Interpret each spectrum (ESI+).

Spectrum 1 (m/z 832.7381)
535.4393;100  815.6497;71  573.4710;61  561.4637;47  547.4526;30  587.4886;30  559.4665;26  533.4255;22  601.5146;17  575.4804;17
Tentative composition C52H98NO6+. Eluted at 1615 s.

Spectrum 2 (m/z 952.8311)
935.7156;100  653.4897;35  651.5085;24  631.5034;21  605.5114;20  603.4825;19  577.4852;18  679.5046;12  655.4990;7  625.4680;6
Tentative composition C61H110NO6+. Much of the strong signal is not assigned to this ion. Eluted at 1676 s.

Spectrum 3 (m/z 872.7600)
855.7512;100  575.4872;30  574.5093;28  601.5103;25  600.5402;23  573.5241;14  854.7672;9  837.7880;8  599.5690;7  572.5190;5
Tentative composition C55H100NO6+. What was isolated is the M+2 isotope of that ion. Eluted at 1603 s.

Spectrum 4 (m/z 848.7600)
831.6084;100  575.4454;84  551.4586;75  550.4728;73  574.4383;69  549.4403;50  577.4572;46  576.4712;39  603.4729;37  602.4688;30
Composition C53H100NO6+; not identified further. What was isolated is the M+2 isotope of that ion. Eluted at 1636 s.

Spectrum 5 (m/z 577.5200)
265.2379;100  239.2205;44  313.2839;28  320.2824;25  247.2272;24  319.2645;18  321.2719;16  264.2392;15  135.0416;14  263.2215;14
Tentative composition C37H69O4+. A better scan would help confirm this. Much of the strong signal is not assigned to this ion. Eluted at 1661 s.

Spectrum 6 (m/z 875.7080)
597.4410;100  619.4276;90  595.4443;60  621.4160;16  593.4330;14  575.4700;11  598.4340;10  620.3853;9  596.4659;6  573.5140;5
Composition C55H96NaO6+; not identified further. A better scan would help confirm this. Eluted at 1614 s.

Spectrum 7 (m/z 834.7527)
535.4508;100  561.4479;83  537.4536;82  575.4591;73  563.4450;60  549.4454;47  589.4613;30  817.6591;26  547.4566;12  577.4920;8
Composition C52H100NO6+; not identified further. A better scan would help confirm this. Much of the strong signal is not assigned to this ion. Eluted at 1639 s.

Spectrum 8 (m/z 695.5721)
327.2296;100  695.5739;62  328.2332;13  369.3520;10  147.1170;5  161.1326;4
Likely the lipid CE 20:4 (C47H76O2, [M+Na]+). Estimated probability 0.80. Eluted at 1679 s.
Peak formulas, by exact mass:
  m/z 147.1170 C11H15+
  m/z 161.1326 C12H17+
  m/z 327.2296 C20H32NaO2+
  m/z 369.3520 C27H45+
  m/z 695.5739 C47H76NaO2+ (precursor)

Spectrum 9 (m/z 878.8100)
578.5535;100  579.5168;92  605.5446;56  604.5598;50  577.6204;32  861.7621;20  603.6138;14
Tentative composition C55H106NO6+. What was isolated is the M+2 isotope of that ion. Eluted at 1682 s.

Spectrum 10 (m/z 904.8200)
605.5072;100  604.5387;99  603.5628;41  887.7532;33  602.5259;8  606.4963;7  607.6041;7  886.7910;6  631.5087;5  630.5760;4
Tentative composition C57H108NO6+. What was isolated is the M+2 isotope of that ion. Eluted at 1685 s.

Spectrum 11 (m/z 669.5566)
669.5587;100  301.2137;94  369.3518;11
A weak lead: CE 18:3, C45H74O2, [M+Na]+. Estimated probability 0.55. Eluted at 1671 s.
Peak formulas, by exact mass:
  m/z 301.2137 C18H30NaO2+
  m/z 369.3518 C27H45+
  m/z 669.5587 C45H74NaO2+ (precursor)

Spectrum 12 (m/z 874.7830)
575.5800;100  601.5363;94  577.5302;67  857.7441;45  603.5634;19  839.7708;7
Composition C55H104NO6+; not identified further. A better scan would help confirm this. Eluted at 1656 s.

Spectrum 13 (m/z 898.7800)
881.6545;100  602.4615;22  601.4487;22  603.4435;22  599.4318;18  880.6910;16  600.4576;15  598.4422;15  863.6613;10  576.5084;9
Tentative composition C57H104NO6+. A better scan would help confirm this. Much of the strong signal is not assigned to this ion. Eluted at 1617 s.

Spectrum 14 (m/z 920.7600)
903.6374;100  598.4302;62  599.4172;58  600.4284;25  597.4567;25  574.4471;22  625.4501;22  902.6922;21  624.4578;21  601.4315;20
Tentative composition C59H100NO6+. What was isolated is the M+2 isotope of that ion. Eluted at 1580 s.

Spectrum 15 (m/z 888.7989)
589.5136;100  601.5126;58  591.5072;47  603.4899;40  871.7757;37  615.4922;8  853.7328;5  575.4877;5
Composition C56H106NO6+; not identified further. Eluted at 1669 s.

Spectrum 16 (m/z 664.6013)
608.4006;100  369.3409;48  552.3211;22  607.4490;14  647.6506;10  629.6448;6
Tentative composition C45H78NO2+. A better scan would help confirm this. Much of the strong signal is not assigned to this ion. Eluted at 1678 s.

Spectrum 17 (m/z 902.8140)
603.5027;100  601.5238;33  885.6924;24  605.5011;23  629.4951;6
Tentative composition C57H108NO6+. Eluted at 1688 s.

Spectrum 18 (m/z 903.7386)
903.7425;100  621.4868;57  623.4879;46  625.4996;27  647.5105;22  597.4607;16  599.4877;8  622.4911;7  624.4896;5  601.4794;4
Composition C57H100NaO6+; not identified further. A better scan would help confirm this. Eluted at 1642 s.

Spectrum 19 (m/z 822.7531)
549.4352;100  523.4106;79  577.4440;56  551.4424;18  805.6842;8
Composition C51H100NO6+; not identified further. A better scan would help confirm this. Much of the strong signal is not assigned to this ion. Eluted at 1654 s.

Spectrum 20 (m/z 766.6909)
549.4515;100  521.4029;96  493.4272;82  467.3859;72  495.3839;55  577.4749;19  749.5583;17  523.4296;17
Tentative composition C47H92NO6+. Much of the strong signal is not assigned to this ion. Eluted at 1590 s.

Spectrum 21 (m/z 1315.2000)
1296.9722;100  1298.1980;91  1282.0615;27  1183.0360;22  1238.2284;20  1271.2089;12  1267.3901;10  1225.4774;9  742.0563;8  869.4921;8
Tentative composition C90H156NO4+. This ion alone may not settle the call. Eluted at 1700 s.

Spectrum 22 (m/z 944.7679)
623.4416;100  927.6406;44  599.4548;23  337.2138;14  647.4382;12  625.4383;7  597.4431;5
Composition C61H102NO6+; not identified further. Much of the strong signal is not assigned to this ion. Eluted at 1585 s.

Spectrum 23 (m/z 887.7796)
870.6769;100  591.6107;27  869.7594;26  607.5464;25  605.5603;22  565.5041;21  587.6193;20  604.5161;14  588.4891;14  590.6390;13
Tentative composition C55H103N2O6+. This ion alone may not settle the call. Eluted at 1631 s.

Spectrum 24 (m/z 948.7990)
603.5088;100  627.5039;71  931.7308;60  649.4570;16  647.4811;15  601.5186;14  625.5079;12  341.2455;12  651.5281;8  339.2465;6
Tentative composition C61H106NO6+. Eluted at 1646 s.

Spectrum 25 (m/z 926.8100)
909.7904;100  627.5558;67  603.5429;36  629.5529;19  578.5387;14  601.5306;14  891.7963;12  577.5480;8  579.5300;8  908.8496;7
Tentative composition C59H106NO6+. What was isolated is the M+2 isotope of that ion. Eluted at 1663 s.

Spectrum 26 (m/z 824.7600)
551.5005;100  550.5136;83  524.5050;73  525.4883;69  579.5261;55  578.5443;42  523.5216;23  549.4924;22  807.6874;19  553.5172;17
Composition C51H100NO6+; not identified further. What was isolated is the M+2 isotope of that ion. Eluted at 1657 s.

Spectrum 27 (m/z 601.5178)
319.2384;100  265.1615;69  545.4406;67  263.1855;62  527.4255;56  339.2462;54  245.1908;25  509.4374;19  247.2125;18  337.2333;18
Tentative composition C39H69O4+. A better scan would help confirm this. Much of the strong signal is not assigned to this ion. Eluted at 1660 s.

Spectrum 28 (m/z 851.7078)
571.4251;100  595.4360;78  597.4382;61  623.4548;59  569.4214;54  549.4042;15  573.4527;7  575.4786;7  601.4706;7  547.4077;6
Composition C53H96NaO6+; not identified further. A better scan would help confirm this. Eluted at 1628 s.

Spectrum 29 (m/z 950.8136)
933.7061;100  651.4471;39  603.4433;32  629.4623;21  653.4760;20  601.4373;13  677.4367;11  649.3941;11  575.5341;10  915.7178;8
Composition C61H108NO6+; not identified further. A better scan would help confirm this. Much of the strong signal is not assigned to this ion. Eluted at 1651 s.

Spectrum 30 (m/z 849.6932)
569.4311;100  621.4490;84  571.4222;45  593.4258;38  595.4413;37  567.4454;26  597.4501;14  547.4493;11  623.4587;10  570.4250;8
Tentative composition C53H94NaO6+. A better scan would help confirm this. Eluted at 1605 s.

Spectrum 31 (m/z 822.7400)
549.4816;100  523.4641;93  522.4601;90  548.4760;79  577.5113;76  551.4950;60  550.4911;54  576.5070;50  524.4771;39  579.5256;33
Unknown. Eluted at 1626 s.

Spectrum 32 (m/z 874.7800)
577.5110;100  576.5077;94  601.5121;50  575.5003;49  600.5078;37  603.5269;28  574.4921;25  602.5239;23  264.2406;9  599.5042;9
Unassigned. Eluted at 1630 s.

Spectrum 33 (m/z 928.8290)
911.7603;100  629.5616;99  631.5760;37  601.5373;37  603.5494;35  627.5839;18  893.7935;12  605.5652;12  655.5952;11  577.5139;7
Tentative composition C59H110NO6+. Eluted at 1689 s.

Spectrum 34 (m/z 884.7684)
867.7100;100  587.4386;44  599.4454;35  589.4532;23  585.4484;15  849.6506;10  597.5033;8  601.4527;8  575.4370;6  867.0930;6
Tentative composition C56H102NO6+. Much of the strong signal is not assigned to this ion. Eluted at 1622 s.

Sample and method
Sample origin: Homo sapiens
MS platform: LTQ Velos ETD
Method: LC-MS/MS lipidomics positive mode
Clinical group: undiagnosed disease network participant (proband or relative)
Material: blood plasma
Project: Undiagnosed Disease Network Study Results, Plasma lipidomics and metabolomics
